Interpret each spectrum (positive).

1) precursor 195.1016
195.1016 (66, precursor), 177.1274 (60), 177.0910 (18, C11H13O2+ (loss of H2O)), 159.1168 (18), 153.0910 (14, C9H13O2+ (loss of C2H2O)), 149.1325 (24), 149.0961 (21, C10H13O+ (loss of CH2O2)), 139.0390 (15, C7H7O3+ (loss of C4H8)), 137.0961 (36, C9H13O+ (loss of C2H2O2)), 135.1168 (78), 135.0804 (48, C9H11O+ (loss of C2H4O2)), 133.1012 (12, C10H13+ (loss of CH2O3)), 123.0804 (100), 121.1011 (37), 121.0647 (13, C8H9O+ (loss of C3H6O2)), 119.0855 (12, C9H11+ (loss of C2H4O3)), 111.0804 (14, C7H11O+ (loss of C4H4O2)), 107.0855 (41, C8H11+ (loss of C3H4O3)), 95.0855 (15, C7H11+), 93.0698 (31, C7H9+), 89.0597 (11), 57.0335 (12, C3H5O+)
Call: Likely formula C11H14O3 ([M+H]+, ion C11H15O3+). tR 397 s.

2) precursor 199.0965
199.0965 (62, precursor), 181.1223 (36), 181.0859 (36, C10H13O3+ (loss of H2O)), 171.1169 (48), 171.0805 (37), 167.0703 (49, C9H11O3+ (loss of CH4O)), 163.0754 (41, C10H11O2+ (loss of 2 H2O)), 157.1012 (34), 153.0910 (44, C9H13O2+ (loss of CH2O2)), 143.0855 (45), 139.1117 (56), 139.0753 (94, C8H11O2+ (loss of C2H4O2)), 135.0804 (53, C9H11O+ (loss of CH2O2 + H2O)), 121.1012 (100), 111.0804 (32, C7H11O+ (loss of C3H4O3)), 107.0855 (87, C8H11+ (loss of C2H4O4)), 97.0648 (33, C6H9O+), 95.0855 (31, C7H11+), 93.0699 (52, C7H9+), 79.0543 (35, C6H7+), 74.0964 (72), 69.0699 (30, C5H9+)
Call: Likely formula C10H14O4 ([M+H]+, ion C10H15O4+). tR 409 s.

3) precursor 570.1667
535.2184 (11), 535.1805 (10), 517.2079 (8), 503.1913 (9), 475.1959 (9), 457.1858 (8), 261.0605 (8, C10H13O8+), 243.0498 (23, C10H11O7+), 202.0777 (39), 163.0601 (16, C6H11O5+), 131.0339 (20, C5H7O4+), 123.0803 (10), 113.0597 (10, C6H9O2+), 113.0233 (100, C5H5O3+), 109.0647 (8, C7H9O+), 103.0389 (92, C4H7O3+), 99.0441 (11, C5H7O2+), 97.0648 (14, C6H9O+), 95.0491 (9, C6H7O+), 86.0964 (8), 85.0284 (10, C4H5O2+), 83.0491 (9, C5H7O+)
Call: Likely formula C21H28O17 ([M+NH4]+, ion C21H32NO17+). A better scan would help confirm this. tR 390 s.

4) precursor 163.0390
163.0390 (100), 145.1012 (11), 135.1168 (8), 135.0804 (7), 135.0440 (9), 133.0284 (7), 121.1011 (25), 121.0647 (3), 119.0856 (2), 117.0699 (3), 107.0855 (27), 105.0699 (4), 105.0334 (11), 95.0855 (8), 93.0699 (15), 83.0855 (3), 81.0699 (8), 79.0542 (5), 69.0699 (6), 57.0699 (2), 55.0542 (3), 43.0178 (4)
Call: The ion is C9H7O3+. tR 550 s.

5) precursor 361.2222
280.1990 (2), 259.1542 (2), 203.0811 (2), 202.0777 (14), 185.0809 (60, C9H13O4+), 157.0132 (8, C6H5O5+), 139.0025 (6), 129.0182 (100, C5H5O4+), 125.0961 (2), 123.1168 (2), 123.0804 (2), 121.1011 (2), 119.0855 (3), 111.0077 (3), 109.1011 (3), 107.0855 (2), 97.0648 (3), 95.0855 (4, C7H11+), 83.0856 (3), 81.0699 (3), 68.9970 (2), 57.0699 (3)
Call: Tentatively Tributyl citrate, CCCCOC(=O)CC(O)(CC(=O)OCCCC)C(=O)OCCCC or a related isomer (C18H32O7, [M+H]+). tR 611 s.
Chance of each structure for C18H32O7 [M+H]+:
Tributyl citrate, CCCCOC(=O)CC(O)(CC(=O)OCCCC)C(=O)OCCCC: 0.12
none of these: 0.88

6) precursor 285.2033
285.2036 (100, precursor), 253.1796 (5), 249.1849 (8), 225.1274 (5), 207.1743 (7, C14H23O+ (loss of H7NaO3)), 202.0777 (10), 189.1638 (21, C14H21+ (loss of H9NaO4)), 135.1168 (8, C10H15+), 133.1011 (7, C10H13+), 123.1167 (9, C9H15+), 123.0804 (7), 121.1011 (5), 119.0855 (5, C9H11+), 111.0804 (13, C7H11O+), 109.1011 (9, C8H13+), 107.0855 (7, C8H11+), 97.0648 (10, C6H9O+), 95.0855 (14, C7H11+), 83.0855 (5, C6H11+), 81.0699 (8, C6H9+), 69.0699 (5, C5H9+), 57.0335 (6, C3H5O+)
Call: [M+Na]+ of C14H30O4; best candidate, uncertain: 2-[2-(2-octoxyethoxy)ethoxy]ethanol, CCCCCCCCOCCOCCOCCO. Another ion of the same compound would help confirm this. tR 533 s.

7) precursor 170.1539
170.1539 (100, precursor), 153.1274 (7, C10H17O+ (loss of NH3)), 135.1168 (4, C10H15+ (loss of H2O + NH3)), 128.0705 (4), 125.0960 (3, C8H13O+ (loss of C2H7N)), 124.0838 (6), 111.0804 (6, C7H11O+ (loss of C3H9N)), 111.0440 (5), 110.0681 (15), 109.0648 (5), 107.0855 (3, C8H11+ (loss of C2H9NO)), 97.1011 (3, C7H13+ (loss of C3H7NO)), 97.0648 (4, C6H9O+ (loss of C4H11N)), 95.0855 (3, C7H11+ (loss of C3H9NO)), 93.0698 (3, C7H9+ (loss of C3H11NO)), 86.0964 (7, C5H12N+ (loss of C5H8O)), 83.0855 (6, C6H11+ (loss of C4H9NO)), 82.0732 (4), 81.0699 (4, C6H9+ (loss of C4H11NO)), 69.0699 (8, C5H9+), 57.0699 (3, C4H9+), 55.0543 (3, C4H7+)
Call: Likely formula C10H19NO ([M+H]+, ion C10H20NO+). tR 416 s.

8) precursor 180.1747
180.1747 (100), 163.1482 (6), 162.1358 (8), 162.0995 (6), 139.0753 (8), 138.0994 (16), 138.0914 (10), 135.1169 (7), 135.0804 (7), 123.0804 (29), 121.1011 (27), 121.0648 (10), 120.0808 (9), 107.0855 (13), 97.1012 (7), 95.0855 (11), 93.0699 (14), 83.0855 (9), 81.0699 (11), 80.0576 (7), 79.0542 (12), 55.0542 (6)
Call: The ion is C12H22N+. tR 508 s.

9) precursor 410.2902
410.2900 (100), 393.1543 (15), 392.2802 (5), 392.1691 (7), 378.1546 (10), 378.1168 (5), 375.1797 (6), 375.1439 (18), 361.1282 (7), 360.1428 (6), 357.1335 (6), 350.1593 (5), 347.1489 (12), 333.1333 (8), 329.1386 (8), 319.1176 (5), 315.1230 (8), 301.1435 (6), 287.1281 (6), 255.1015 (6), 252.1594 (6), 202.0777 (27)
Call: Ion formula probably C23H40NO5+. tR 316 s.

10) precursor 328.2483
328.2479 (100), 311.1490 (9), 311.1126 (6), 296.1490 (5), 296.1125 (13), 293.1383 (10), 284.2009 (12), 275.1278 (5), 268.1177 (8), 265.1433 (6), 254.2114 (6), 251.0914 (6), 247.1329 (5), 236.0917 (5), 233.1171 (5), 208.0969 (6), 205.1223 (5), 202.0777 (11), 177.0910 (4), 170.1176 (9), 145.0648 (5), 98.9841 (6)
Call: Ion formula probably C18H34NO4+. This spectrum alone may not be enough to confirm it. tR 311 s.

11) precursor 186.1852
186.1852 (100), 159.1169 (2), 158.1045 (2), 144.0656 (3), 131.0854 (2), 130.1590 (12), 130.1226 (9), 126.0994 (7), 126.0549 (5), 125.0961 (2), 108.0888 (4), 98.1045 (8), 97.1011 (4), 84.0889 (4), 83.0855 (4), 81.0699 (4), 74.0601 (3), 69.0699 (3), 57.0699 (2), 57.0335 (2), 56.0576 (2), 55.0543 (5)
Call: Likely formula C11H23NO ([M+H]+, ion C11H24NO+). tR 530 s.

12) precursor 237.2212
237.2213 (47, precursor), 219.2107 (30, C16H27+ (loss of H2O)), 219.1743 (27), 179.1430 (30, C12H19O+ (loss of C4H10)), 179.1066 (100), 177.1638 (28, C13H21+ (loss of C3H8O)), 177.1274 (34), 163.1481 (27, C12H19+ (loss of C4H10O)), 161.1325 (26), 159.1168 (27), 137.0960 (67, C9H13O+), 135.1168 (41, C10H15+), 123.1167 (26, C9H15+), 123.0804 (36), 121.1011 (60), 111.0804 (25, C7H11O+), 109.1011 (60, C8H13+), 107.0855 (44, C8H11+), 95.0855 (62, C7H11+), 83.0855 (47, C6H11+), 81.0699 (40, C6H9+), 69.0699 (44, C5H9+)
Call: The ion is C16H29O+. tR 638 s.

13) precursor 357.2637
311.2217 (100, C18H31O4+ (loss of C2H6O)), 293.2112 (83, C18H29O3+ (loss of C2H8O2)), 275.2006 (28, C18H27O2+ (loss of C2H10O3)), 265.2162 (44, C17H29O2+ (loss of C3H8O3)), 237.2213 (32, C16H29O+), 209.0784 (31), 202.0777 (58), 135.1168 (21, C10H15+), 123.1168 (25, C9H15+), 123.0805 (19), 123.0416 (22), 121.1011 (34), 119.0856 (16, C9H11+), 113.0597 (30, C6H9O2+), 111.0440 (44, C6H7O2+), 109.1012 (40, C8H13+), 107.0855 (23, C8H11+), 97.0648 (29, C6H9O+), 95.0855 (48, C7H11+), 83.0855 (21, C6H11+), 81.0699 (39, C6H9+), 69.0699 (24, C5H9+)
Call: Likely formula C20H36O5 ([M+H]+, ion C20H37O5+). tR 640 s.

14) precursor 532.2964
532.2927 (8, precursor), 497.1631 (2), 479.1904 (2), 479.1554 (2), 465.1394 (3), 451.1599 (2), 419.1342 (3), 331.1176 (2), 205.0862 (2), 202.1438 (2), 202.0777 (12), 170.1175 (2), 161.0808 (9, C7H13O4+), 141.0546 (2), 133.0858 (2), 117.0546 (100, C5H9O3+), 113.0596 (2), 95.0491 (2), 89.0597 (4, C4H9O2+), 86.0964 (2), 83.0491 (2), 59.0492 (17, C3H7O+)
Call: Likely formula C22H42O13 ([M+NH4]+, ion C22H46NO13+). tR 311 s.
Chance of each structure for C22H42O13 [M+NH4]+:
COC(=O)COCCOCCOCCOCCOCCOCCOCCOCCOCC(=O)OC: 0.06
O=C(O)CCOCCOCCOCCOCCOCCOCCOCCOCCOCCC(=O)O: 0.05
none of these: 0.89

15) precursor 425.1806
425.1786 (100, precursor), 407.1697 (28, C21H27O8+ (loss of H2O)), 393.1541 (25, C20H25O8+ (loss of CH4O)), 375.1439 (27, C20H23O7+ (loss of CH6O2)), 347.1491 (45, C19H23O6+ (loss of C2H6O3)), 333.1333 (32, C18H21O6+ (loss of C3H8O3)), 329.1384 (29, C19H21O5+ (loss of C2H8O4)), 315.1227 (41, C18H19O5+), 301.1435 (24, C18H21O4+), 301.1071 (23), 287.1277 (29, C17H19O4+), 273.1121 (27, C16H17O4+), 269.1173 (26), 259.1328 (23, C16H19O3+), 245.1171 (29, C15H17O3+), 241.1223 (24, C16H17O2+), 227.1066 (23, C15H15O2+), 202.0777 (95), 173.0961 (24, C12H13O+), 123.0804 (25), 109.0647 (23, C7H9O+), 59.0492 (42, C3H7O+)
Call: Likely formula C21H28O9 ([M+H]+, ion C21H29O9+). tR 406 s.

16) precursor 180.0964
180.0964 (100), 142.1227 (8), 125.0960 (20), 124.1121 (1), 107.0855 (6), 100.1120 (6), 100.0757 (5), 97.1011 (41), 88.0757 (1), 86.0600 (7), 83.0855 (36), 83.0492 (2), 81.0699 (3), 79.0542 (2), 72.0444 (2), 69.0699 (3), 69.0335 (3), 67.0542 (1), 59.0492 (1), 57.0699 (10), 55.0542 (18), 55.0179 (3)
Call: By mass alone: 107.0855 C8H11+, 72.0444 C3H6NO+. tR 372 s.

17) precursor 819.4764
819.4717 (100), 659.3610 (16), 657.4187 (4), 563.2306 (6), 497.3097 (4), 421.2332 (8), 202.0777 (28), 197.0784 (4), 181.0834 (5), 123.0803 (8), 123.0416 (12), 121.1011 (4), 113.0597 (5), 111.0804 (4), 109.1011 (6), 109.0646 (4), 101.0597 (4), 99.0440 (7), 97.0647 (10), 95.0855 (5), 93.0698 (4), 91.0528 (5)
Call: By mass alone: 113.0597 C6H9O2+, 111.0804 C7H11O+, 109.1011 C8H13+, 109.0646 C7H9O+, 101.0597 C5H9O2+, 99.0440 C5H7O2+, 97.0647 C6H9O+, 95.0855 C7H11+, 93.0698 C7H9+. tR 602 s.

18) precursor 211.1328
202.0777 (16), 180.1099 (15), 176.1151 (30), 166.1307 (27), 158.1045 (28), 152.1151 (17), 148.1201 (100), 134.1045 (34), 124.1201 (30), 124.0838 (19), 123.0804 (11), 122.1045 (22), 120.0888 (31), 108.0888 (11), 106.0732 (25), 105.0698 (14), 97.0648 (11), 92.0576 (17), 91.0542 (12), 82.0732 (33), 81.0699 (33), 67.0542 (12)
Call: Likely formula C12H18O3 ([M+H]+, ion C12H19O3+). Some main peaks are unassigned, so the spectrum may be mixed. tR 502 s.

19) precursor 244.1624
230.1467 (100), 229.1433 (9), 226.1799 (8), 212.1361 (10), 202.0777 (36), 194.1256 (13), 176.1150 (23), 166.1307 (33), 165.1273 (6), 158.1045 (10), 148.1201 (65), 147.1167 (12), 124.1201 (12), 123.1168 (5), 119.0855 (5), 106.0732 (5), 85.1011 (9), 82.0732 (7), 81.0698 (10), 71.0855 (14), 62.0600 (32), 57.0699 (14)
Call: Ion formula probably C13H23O4+. What was isolated is the M+1 isotope of that ion. tR 502 s.

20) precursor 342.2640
342.2645 (32, precursor), 324.2535 (19, C19H34NO3+ (loss of H2O)), 307.2268 (18, C19H31O3+ (loss of H2O + NH3)), 242.1751 (18, C13H24NO3+), 228.1594 (48, C12H22NO3+), 203.1278 (21, C10H19O4+), 202.0777 (62), 196.1332 (48, C11H18NO2+), 193.1224 (25), 173.1172 (16, C9H17O3+), 156.1384 (24, C9H18NO+), 155.1067 (16, C9H15O2+), 142.1226 (100, C8H16NO+), 139.1117 (21, C9H15O+), 139.0753 (19, C8H11O2+), 138.1277 (34, C9H16N+), 125.0961 (27, C8H13O+), 109.1012 (17, C8H13+), 107.0854 (18, C8H11+), 99.0804 (83, C6H11O+), 99.0440 (38, C5H7O2+), 71.0855 (33, C5H11+)
Call: Ion formula probably C19H36NO4+. tR 490 s.

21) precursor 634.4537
617.4260 (20, C33H61O10+ (loss of NH3)), 291.2318 (45, C19H31O2+), 247.2057 (32, C17H27O+), 202.0777 (43), 177.1121 (20, C8H17O4+), 165.0910 (15, C10H13O2+), 137.0961 (14, C9H13O+), 133.0859 (73, C6H13O3+), 123.0804 (35), 121.0647 (22, C8H9O+), 113.0597 (23, C6H9O2+), 111.0804 (14, C7H11O+), 109.1011 (19, C8H13+), 101.0597 (14, C5H9O2+), 99.0440 (28, C5H7O2+), 97.0648 (35, C6H9O+), 95.0855 (22, C7H11+), 89.0597 (100, C4H9O2+), 87.0441 (19, C4H7O2+), 85.1012 (22, C6H13+), 71.0855 (34, C5H11+), 69.0699 (16, C5H9+)
Call: Likely Nonoxynol-9, CCCCCCCCCc1ccc(OCCOCCOCCOCCOCCOCCOCCOCCOCCO)cc1 or a close isomer (C33H60O10, [M+NH4]+). tR 620 s.
Chance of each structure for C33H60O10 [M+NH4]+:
Nonoxynol-9, CCCCCCCCCc1ccc(OCCOCCOCCOCCOCCOCCOCCOCCOCCO)cc1: 0.25
none of these: 0.75

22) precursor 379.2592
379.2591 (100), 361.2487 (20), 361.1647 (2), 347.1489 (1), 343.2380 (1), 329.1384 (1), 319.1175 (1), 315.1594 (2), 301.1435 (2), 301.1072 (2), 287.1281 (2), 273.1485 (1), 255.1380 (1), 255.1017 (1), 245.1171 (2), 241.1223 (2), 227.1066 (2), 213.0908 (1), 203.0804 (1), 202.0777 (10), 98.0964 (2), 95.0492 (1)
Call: Candidate ion formulas, none certain: C21H35N2O4+ (38% of fragment height). Top candidate: [M+H]+ of C21H34N2O4. If C21H35N2O4+: fragments: 361.2487 C21H33N2O3+, 343.2380 C21H31N2O2+, 98.0964 C6H12N+, 95.0492 C6H7O+. Neutral losses: H2O to 361.2487. tR 346 s.

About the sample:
Source given for the study: environmental samples
Preparation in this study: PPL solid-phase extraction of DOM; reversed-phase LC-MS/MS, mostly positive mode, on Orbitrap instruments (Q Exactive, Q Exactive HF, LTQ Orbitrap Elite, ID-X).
Extract: PPL solid-phase extraction
Method: laboratory 19
Material: algae extract 15% in marine DOM
Dataset: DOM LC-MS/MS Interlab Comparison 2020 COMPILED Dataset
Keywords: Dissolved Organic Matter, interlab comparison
